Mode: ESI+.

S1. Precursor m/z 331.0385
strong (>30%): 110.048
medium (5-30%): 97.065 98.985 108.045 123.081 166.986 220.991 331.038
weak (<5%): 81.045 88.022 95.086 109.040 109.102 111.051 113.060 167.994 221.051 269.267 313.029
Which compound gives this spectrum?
Ranked ion formulas (unconfirmed): C15H11N2O5S+ (score 0.84, explains 84%). Top candidate: [M+H]+ of C15H10N2O5S. Under C15H11N2O5S+: assigned ions: 108.045 C6H6NO+, 81.045 C4H5N2+. RT = 14.8 min

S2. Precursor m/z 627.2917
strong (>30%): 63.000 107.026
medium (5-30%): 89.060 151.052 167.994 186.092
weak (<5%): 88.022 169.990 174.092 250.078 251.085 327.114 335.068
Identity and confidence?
Tentative composition C26H53Cl2O12+. Estimated probability 0.57. RT = 14.8 min.
Peak assignments: m/z 63.000 C2H4Cl+ | m/z 89.060 C4H9O2+ | m/z 107.026 C4H8ClO+ | m/z 151.052 C6H12ClO2+
Candidates for C26H52Cl2O12 [M+H]+, with the chance of each: 0.32 ClCCOCCOCCOCCOCCOCCOCCOCCOCCOCCOCCOCCOCCCl | 0.68 not listed

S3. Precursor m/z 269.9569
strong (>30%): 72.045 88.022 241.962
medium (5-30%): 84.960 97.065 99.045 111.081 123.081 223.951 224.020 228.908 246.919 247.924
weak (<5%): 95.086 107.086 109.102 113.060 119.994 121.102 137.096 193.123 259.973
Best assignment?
Losses from the precursor: CO to 241.962. RT = 14.8 min

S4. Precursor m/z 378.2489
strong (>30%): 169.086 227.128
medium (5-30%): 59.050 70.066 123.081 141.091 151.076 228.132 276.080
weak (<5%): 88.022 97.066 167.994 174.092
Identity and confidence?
Ion C18H36NO7+, likely [M+NH4]+ of C18H32O7; structure open. Estimated probability 0.73. RT = 14.8 min.
Peak assignments: m/z 59.050 C3H7O+ | m/z 123.081 C8H11O+ | m/z 141.091 C8H13O2+ | m/z 151.076 C9H11O2+ | m/z 169.086 C9H13O3+

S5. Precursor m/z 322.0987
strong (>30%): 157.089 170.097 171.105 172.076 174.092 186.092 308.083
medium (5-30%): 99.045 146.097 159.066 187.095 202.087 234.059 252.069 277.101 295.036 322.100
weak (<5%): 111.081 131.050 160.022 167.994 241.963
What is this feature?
By mass alone: 99.045 C5H7O2+. RT = 14.9 min

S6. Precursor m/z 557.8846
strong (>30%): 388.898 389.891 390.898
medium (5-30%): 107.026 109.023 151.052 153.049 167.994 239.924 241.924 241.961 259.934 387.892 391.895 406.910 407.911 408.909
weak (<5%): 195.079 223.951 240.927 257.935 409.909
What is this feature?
Reads as inorganic or metal-containing ion. Estimated probability 0.65. RT = 14.9 min

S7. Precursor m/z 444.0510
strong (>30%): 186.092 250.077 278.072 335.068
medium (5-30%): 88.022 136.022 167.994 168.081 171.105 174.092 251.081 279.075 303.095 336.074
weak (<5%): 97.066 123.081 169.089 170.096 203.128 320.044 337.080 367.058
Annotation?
Ranked ion formulas (unconfirmed): C18H19ClNO8S+ (score 0.19, explains 90%); C14H19N3NaO8S2+ (score 0.08, explains 93%). RT = 14.9 min

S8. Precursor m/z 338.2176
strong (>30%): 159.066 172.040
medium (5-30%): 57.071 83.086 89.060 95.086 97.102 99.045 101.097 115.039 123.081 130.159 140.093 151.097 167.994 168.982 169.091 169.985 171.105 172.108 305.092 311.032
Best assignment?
By mass alone: 130.159 C8H20N+, 123.081 C8H11O+, 115.039 C5H7O3+, 101.097 C6H13O+, 99.045 C5H7O2+, 97.102 C7H13+, 95.086 C7H11+, 89.060 C4H9O2+, 83.086 C6H11+, 57.071 C4H9+. RT = 14.9 min

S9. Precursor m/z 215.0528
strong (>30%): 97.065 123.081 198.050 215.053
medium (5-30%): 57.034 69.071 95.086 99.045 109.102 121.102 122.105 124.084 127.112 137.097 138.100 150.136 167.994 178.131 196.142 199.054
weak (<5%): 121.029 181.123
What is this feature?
Tentative composition C7H12NaO6+. The call may need more than this one scan. RT = 14.9 min

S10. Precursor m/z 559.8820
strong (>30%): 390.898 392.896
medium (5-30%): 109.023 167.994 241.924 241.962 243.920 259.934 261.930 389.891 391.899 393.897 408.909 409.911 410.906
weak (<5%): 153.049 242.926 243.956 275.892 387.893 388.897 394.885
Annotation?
Reads as inorganic or metal-containing ion. Estimated probability 0.65. RT = 14.9 min

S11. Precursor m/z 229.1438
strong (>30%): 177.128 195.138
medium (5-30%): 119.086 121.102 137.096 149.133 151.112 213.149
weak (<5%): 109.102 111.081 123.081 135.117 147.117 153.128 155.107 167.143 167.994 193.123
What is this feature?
Ion formula C12H21O4+; adduct and structure open. RT = 14.9 min

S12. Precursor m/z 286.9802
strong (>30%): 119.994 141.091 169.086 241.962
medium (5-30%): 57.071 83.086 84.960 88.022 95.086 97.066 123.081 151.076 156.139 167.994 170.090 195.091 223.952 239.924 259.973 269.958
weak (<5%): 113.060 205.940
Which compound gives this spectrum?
By mass alone: 83.086 C6H11+, 57.071 C4H9+. RT = 14.9 min

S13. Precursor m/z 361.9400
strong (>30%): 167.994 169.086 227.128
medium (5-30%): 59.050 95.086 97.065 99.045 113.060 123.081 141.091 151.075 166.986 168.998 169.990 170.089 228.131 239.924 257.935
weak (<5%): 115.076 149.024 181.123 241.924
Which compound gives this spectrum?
By mass alone: 123.081 C8H11O+, 113.060 C6H9O2+, 99.045 C5H7O2+, 97.065 C6H9O+, 95.086 C7H11+, 59.050 C3H7O+. RT = 14.9 min

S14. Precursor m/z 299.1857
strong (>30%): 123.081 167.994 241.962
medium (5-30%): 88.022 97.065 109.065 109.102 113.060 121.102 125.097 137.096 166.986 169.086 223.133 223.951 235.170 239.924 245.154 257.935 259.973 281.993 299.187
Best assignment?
Tentative composition C16H27O5+. Much of the strong signal is not assigned to this ion. RT = 14.9 min

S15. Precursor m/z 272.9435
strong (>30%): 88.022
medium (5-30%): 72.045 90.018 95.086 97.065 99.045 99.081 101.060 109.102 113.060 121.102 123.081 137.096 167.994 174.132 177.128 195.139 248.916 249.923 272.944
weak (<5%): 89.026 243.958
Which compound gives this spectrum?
By mass alone: 72.045 C3H6NO+. RT = 14.8 min

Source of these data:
Source given for the study: environmental samples
This injection: method: amino acid targeted analysis; material: fracking fluid
Title: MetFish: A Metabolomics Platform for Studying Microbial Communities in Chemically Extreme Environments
Keywords: metabolomics, high-salt samples, microbial communities
